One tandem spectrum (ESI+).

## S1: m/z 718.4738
# S above 25% of base peak
59.0497 [C3H7O+] / 89.0598 [C4H9O2+] / 133.0863 [C6H13O3+]
# M 5-25%
64.9778 / 73.0286 [C3H5O2+] / 87.0442 [C4H7O2+] / 91.8896 / 101.0600 [C5H9O2+] / 103.0754 [C5H11O2+] / 147.1019 [C7H15O3+] / 171.8322 / 174.9536 / 177.1124 [C8H17O4+] / 185.1021 / 189.1125 [C9H17O4+] / 203.0922 [C9H15O5+] / 226.9520 / 229.1430 [C12H21O4+] / 257.1749 [C14H25O4+] / 427.2714 / 428.6918 / 674.5951
Interpretation: Best ion formula, uncertain: C37H68NO12+. tR 6.1 min.

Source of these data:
Species: Homo sapiens
Acquired on: Q Exactive
Study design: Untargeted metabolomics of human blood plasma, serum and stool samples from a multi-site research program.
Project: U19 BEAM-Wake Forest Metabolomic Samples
